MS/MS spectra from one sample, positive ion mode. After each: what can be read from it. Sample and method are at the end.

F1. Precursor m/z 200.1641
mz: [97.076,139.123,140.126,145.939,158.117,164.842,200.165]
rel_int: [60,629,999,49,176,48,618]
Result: Tentative composition C11H22NO2+. A better scan would help confirm this. tR 5255 s.

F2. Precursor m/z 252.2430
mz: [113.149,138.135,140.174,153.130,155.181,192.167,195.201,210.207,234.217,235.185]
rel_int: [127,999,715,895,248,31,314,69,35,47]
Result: Ion formula C15H30N3+; adduct and structure open. A better scan would help confirm this. Much of the strong signal is not assigned to this ion. tR 5226 s.

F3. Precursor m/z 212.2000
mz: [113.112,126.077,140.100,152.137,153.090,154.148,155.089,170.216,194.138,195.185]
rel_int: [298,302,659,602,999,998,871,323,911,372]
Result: Tentative composition C13H26NO+. Much of the strong signal is not assigned to this ion. tR 5265 s.

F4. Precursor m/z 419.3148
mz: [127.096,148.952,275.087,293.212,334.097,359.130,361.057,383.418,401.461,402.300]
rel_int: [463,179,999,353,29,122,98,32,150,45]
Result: Tentative composition C26H43O4+. A better scan would help confirm this. Much of the strong signal is not assigned to this ion. tR 5219 s.

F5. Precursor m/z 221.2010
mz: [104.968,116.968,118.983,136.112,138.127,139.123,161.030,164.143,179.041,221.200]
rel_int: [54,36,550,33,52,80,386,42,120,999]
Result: Tentative composition C14H25N2+. This ion alone may not settle the call. tR 5239 s.

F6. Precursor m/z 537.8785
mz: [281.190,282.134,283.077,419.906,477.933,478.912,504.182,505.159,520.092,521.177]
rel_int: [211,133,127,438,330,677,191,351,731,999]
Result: Reads as inorganic or metal-containing ion. A better scan would help confirm this. (p = 0.78). tR 5209 s.

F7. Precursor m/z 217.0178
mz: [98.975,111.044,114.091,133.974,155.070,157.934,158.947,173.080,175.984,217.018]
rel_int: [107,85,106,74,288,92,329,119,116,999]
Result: Small ions: 111.044 C6H7O2+. tR 5204 s.

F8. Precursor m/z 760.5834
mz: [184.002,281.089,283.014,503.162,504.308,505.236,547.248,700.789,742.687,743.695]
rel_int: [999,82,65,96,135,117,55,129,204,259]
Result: Tentative composition C42H83NO8P+. tR 5248 s.

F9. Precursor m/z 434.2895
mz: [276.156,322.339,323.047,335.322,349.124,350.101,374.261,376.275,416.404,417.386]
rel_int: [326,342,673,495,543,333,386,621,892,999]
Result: Tentative composition C25H40NO5+. Much of the strong signal is not assigned to this ion. tR 5207 s.

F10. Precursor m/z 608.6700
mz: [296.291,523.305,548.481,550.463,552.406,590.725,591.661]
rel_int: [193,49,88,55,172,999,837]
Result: Reads as inorganic or metal-containing ion. (p = 0.80). tR 5211 s.

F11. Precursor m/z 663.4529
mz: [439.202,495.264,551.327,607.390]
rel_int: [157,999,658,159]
label: ["C26H32O4P+","C30H40O4P+","C34H48O4P+","C38H56O4P+ loss of C4H8"]
Result: [M+H]+ of C42H63O4P, probably Tris(2,4-di-tert-butylphenyl)phosphate, CC(C)(C)c1ccc(OP(=O)(Oc2ccc(C(C)(C)C)cc2C(C)(C)C)Oc2ccc(C(C)(C)C)cc2C(C)(C)C)c(C(C)(C)C)c1. (p = 0.80). tR 5260 s.
Chance of each structure for C42H63O4P [M+H]+: 0.80 Tris(2,4-di-tert-butylphenyl)phosphate, CC(C)(C)c1ccc(OP(=O)(Oc2ccc(C(C)(C)C)cc2C(C)(C)C)Oc2ccc(C(C)(C)C)cc2C(C)(C)C)c(C(C)(C)C)c1; 0.04 tris(3,5-ditert-butylphenyl) phosphate, CC(C)(C)c1cc(OP(=O)(Oc2cc(C(C)(C)C)cc(C(C)(C)C)c2)Oc2cc(C(C)(C)C)cc(C(C)(C)C)c2)cc(C(C)(C)C)c1; 0.16 other

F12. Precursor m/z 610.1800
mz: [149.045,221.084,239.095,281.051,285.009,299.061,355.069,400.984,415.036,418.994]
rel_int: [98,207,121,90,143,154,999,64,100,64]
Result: Reads as siloxane background ion. (p = 0.95). tR 5259 s.

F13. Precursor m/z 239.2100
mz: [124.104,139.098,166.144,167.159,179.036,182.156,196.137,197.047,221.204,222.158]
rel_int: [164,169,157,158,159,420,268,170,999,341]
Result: Tentative composition C14H27N2O+. A better scan would help confirm this. Much of the strong signal is not assigned to this ion. tR 5210 s.

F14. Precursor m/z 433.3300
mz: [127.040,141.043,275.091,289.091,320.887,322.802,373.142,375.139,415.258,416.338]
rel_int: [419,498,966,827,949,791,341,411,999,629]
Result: Tentative composition C27H45O4+. Much of the strong signal is not assigned to this ion. tR 5212 s.

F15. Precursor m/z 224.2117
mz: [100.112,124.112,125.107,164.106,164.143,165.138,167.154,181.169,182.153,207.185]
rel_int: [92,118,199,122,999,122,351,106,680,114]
label: ["C6H14N+","C8H14N+","C7H13N2+ loss of C6H13N",null,"C11H18N+ loss of C2H8N2","C10H17N2+ loss of C3H9N","C10H19N2+ loss of C3H7N","C11H21N2+ loss of C2H5N",null,"C13H23N2+ loss of NH3"]
Result: C13H26N3+; most likely C13H25N3 as [M+H]+. No structure assigned. (p = 0.87). tR 5220 s.
Chance of each structure for C13H25N3 [M+H]+: 0.11 CC(C)C1N2CC3(C)CN1CC(C)(C2)C3N; 0.89 other

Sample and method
Sample origin: Homo sapiens
Instrument: LTQ Orbitrap Velos
Run details: method: lipidomics, positive mode, LTQ Orbitrap Velos, HSS T3 column; time: 36 h; extract: MPLEx chloroform/methanol, organic phase; treatment: mock infection; material: primary human airway epithelial cells
Study: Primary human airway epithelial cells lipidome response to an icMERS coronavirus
